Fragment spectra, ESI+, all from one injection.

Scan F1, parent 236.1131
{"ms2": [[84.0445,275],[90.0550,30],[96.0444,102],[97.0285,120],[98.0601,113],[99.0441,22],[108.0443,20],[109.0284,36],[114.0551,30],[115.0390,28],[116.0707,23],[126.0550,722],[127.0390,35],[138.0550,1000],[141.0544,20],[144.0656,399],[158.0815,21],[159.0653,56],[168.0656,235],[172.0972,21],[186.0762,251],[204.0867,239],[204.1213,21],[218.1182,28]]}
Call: Small ions: 159.0653 C7H11O4+, 144.0656 C6H10NO3+, 98.0601 C5H8NO+, 84.0445 C4H6NO+. Observed at 40 s.

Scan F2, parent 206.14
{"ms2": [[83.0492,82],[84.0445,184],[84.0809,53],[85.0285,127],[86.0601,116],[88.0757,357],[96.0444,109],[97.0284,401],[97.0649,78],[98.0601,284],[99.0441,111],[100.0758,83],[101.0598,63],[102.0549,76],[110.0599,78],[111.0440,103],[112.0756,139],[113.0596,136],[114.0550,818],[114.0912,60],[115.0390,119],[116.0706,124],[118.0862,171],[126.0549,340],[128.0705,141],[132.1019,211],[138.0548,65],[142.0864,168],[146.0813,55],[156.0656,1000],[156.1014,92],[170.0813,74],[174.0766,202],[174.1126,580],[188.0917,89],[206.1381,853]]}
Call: Small ions: 174.1126 C8H16NO3+, 146.0813 C6H12NO3+, 132.1019 C6H14NO2+, 118.0862 C5H12NO2+, 116.0706 C5H10NO2+, 114.0912 C6H12NO+, 102.0549 C4H8NO2+, 101.0598 C5H9O2+, 100.0758 C5H10NO+, 88.0757 C4H10NO+, 86.0601 C4H8NO+, 84.0809 C5H10N+. Observed at 41 s.

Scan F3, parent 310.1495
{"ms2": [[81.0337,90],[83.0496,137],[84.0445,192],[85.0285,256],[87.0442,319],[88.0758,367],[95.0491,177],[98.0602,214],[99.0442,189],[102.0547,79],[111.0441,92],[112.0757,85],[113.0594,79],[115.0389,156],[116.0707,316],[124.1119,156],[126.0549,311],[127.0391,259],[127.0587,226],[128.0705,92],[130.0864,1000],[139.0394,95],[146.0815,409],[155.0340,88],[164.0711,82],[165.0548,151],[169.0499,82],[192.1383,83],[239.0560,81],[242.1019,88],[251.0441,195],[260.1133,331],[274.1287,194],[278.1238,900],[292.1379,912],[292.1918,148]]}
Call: Small ions: 146.0815 C6H12NO3+, 139.0394 C7H7O3+, 130.0864 C6H12NO2+, 128.0705 C6H10NO2+, 116.0707 C5H10NO2+, 115.0389 C5H7O3+, 113.0594 C6H9O2+, 112.0757 C6H10NO+, 102.0547 C4H8NO2+, 99.0442 C5H7O2+, 98.0602 C5H8NO+, 95.0491 C6H7O+, 88.0758 C4H10NO+, 87.0442 C4H7O2+, 85.0285 C4H5O2+, 84.0445 C4H6NO+, 83.0496 C5H7O+, 81.0337 C5H5O+. Observed at 43 s.

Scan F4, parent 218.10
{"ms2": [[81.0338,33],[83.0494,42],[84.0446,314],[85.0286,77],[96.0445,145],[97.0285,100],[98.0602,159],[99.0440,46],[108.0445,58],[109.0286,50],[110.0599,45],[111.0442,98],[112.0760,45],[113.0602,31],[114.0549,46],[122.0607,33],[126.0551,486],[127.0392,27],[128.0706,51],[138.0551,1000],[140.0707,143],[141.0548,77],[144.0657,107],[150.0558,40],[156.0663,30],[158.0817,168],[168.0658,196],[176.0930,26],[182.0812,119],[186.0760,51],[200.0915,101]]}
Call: Small ions: 144.0657 C6H10NO3+. Observed at 43 s.

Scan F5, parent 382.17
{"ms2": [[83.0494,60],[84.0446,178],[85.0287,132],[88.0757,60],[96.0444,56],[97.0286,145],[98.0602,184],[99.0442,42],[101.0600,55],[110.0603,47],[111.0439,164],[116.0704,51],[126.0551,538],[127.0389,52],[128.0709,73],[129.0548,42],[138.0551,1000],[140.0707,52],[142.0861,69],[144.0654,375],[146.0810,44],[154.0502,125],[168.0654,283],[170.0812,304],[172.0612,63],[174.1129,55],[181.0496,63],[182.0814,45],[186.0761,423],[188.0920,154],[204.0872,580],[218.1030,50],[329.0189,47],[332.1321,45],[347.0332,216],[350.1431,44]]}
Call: Small ions: 174.1129 C8H16NO3+, 170.0812 C8H12NO3+, 168.0654 C8H10NO3+, 154.0502 C7H8NO3+, 144.0654 C6H10NO3+, 142.0861 C7H12NO2+, 140.0707 C7H10NO2+, 138.0551 C7H8NO2+, 128.0709 C6H10NO2+, 127.0389 C6H7O3+, 126.0551 C6H8NO2+, 116.0704 C5H10NO2+, 111.0439 C6H7O2+, 101.0600 C5H9O2+, 98.0602 C5H8NO+, 97.0286 C5H5O2+, 96.0444 C5H6NO+, 88.0757 C4H10NO+, 85.0287 C4H5O2+, 84.0446 C4H6NO+, 83.0494 C5H7O+. Observed at 44 s.

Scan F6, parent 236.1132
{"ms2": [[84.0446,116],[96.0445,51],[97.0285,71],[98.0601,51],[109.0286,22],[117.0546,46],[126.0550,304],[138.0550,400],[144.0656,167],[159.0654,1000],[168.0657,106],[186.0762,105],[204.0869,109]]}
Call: Small ions: 159.0654 C7H11O4+, 144.0656 C6H10NO3+, 98.0601 C5H8NO+, 84.0446 C4H6NO+. Observed at 46 s.

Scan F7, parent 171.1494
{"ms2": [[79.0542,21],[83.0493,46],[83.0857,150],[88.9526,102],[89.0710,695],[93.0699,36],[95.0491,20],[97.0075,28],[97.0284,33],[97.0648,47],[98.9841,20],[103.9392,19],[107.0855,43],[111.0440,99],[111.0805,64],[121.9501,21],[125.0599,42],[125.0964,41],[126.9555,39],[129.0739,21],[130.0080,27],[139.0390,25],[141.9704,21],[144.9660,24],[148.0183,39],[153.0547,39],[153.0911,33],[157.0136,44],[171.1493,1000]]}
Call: Small ions: 125.0964 C8H13O+, 111.0805 C7H11O+, 97.0648 C6H9O+, 89.0710 C3H9N2O+, 83.0857 C6H11+, 83.0493 C5H7O+. Observed at 47 s.

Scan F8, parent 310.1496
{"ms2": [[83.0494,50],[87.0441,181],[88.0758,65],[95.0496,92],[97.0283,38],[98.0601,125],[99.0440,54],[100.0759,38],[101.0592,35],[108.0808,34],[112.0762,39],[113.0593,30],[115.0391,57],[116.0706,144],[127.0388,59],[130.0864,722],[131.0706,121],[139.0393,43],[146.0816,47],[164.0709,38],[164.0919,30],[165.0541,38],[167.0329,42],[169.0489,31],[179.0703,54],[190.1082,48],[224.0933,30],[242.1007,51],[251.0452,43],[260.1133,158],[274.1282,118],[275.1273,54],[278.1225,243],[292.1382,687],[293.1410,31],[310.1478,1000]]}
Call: Small ions: 146.0816 C6H12NO3+, 131.0706 C6H11O3+, 130.0864 C6H12NO2+, 116.0706 C5H10NO2+, 115.0391 C5H7O3+, 112.0762 C6H10NO+, 100.0759 C5H10NO+, 99.0440 C5H7O2+, 98.0601 C5H8NO+, 97.0283 C5H5O2+, 95.0496 C6H7O+, 88.0758 C4H10NO+, 87.0441 C4H7O2+, 83.0494 C5H7O+. Observed at 49 s.

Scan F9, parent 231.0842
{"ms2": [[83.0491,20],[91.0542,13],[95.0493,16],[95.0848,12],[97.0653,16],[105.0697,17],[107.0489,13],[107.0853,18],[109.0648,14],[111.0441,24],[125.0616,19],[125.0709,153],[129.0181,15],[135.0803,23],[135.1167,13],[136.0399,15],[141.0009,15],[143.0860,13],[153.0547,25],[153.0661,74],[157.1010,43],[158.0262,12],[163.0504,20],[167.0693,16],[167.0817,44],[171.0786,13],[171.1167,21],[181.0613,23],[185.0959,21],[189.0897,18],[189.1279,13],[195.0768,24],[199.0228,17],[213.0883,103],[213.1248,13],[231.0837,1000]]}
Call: Small ions: 171.1167 C13H15+, 167.0817 C8H11N2O2+, 157.1010 C12H13+, 153.0661 C7H9N2O2+, 143.0860 C11H11+, 125.0709 C6H9N2O+, 107.0853 C8H11+, 107.0489 C7H7O+, 105.0697 C8H9+, 95.0493 C6H7O+, 91.0542 C7H7+. Observed at 49 s.

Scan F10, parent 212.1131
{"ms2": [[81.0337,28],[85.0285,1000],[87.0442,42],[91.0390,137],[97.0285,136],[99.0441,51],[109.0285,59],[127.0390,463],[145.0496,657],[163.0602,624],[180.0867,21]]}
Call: Small ions: 91.0390 C3H7O3+. Observed at 50 s.

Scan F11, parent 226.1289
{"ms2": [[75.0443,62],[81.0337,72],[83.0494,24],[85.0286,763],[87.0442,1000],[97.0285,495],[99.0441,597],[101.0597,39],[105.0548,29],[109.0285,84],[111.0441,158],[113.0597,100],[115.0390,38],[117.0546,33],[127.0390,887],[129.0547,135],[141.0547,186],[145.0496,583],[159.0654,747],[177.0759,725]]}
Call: Small ions: 75.0443 C3H7O2+. Observed at 52 s.

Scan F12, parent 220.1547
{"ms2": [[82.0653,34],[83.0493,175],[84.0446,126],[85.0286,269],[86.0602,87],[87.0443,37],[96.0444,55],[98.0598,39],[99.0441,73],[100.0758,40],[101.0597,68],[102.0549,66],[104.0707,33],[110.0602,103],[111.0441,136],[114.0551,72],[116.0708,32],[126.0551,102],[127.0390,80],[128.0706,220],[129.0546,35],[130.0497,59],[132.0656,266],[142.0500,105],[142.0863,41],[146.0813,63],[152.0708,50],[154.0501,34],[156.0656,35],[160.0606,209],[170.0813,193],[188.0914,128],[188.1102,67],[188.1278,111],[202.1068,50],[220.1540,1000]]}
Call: Small ions: 146.0813 C6H12NO3+, 132.0656 C5H10NO3+, 116.0708 C5H10NO2+, 104.0707 C4H10NO2+, 102.0549 C4H8NO2+, 101.0597 C5H9O2+, 100.0758 C5H10NO+, 87.0443 C4H7O2+, 86.0602 C4H8NO+. Observed at 52 s.

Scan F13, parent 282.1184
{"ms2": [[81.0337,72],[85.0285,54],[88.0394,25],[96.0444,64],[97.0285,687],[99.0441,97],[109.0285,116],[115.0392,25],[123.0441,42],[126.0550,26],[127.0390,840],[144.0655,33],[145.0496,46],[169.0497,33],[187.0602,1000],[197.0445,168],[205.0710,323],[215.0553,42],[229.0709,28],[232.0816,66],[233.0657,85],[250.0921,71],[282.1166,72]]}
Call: Small ions: 99.0441 C5H7O2+, 85.0285 C4H5O2+, 81.0337 C5H5O+. Observed at 53 s.

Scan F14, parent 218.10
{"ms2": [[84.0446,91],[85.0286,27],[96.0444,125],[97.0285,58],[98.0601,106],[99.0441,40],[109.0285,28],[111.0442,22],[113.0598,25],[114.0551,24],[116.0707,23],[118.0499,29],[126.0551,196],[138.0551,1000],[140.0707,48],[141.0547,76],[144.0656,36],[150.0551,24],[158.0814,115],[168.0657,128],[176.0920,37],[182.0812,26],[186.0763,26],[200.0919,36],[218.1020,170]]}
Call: Not annotated. Observed at 54 s.

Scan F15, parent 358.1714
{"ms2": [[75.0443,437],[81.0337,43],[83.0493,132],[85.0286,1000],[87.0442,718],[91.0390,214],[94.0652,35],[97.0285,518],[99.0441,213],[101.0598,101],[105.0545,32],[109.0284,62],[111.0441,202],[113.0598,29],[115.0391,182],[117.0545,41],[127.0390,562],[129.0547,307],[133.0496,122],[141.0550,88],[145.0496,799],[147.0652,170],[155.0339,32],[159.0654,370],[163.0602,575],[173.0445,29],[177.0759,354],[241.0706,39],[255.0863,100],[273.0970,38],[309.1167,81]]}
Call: Small ions: 163.0602 C6H11O5+, 147.0652 C6H11O4+, 145.0496 C6H9O4+, 141.0550 C7H9O3+, 133.0496 C5H9O4+, 129.0547 C6H9O3+, 127.0390 C6H7O3+, 115.0391 C5H7O3+, 111.0441 C6H7O2+, 109.0284 C6H5O2+, 101.0598 C5H9O2+, 99.0441 C5H7O2+, 97.0285 C5H5O2+, 91.0390 C3H7O3+, 87.0442 C4H7O2+, 85.0286 C4H5O2+, 83.0493 C5H7O+, 75.0443 C3H7O2+. Observed at 54 s.

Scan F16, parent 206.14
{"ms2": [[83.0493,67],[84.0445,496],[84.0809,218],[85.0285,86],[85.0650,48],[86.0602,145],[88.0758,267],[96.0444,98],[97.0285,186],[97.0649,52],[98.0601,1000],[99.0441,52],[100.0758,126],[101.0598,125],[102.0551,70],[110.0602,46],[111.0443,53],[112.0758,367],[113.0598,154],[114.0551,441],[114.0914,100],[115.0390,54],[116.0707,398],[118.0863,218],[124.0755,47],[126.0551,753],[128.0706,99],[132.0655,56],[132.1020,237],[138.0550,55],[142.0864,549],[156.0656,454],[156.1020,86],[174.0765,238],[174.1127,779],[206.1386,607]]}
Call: Small ions: 174.1127 C8H16NO3+, 132.1020 C6H14NO2+, 132.0655 C5H10NO3+, 118.0863 C5H12NO2+, 116.0707 C5H10NO2+, 114.0914 C6H12NO+, 102.0551 C4H8NO2+, 101.0598 C5H9O2+, 100.0758 C5H10NO+, 88.0758 C4H10NO+, 86.0602 C4H8NO+, 84.0809 C5H10N+. Observed at 55 s.

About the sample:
Source given for the study: environmental samples
MS platform: Q Exactive
Sample metadata: material: reef seawater dissolved organic matter (PPL extract); setting: coral reef, Moorea; extract: solid-phase extraction (PPL)
Study: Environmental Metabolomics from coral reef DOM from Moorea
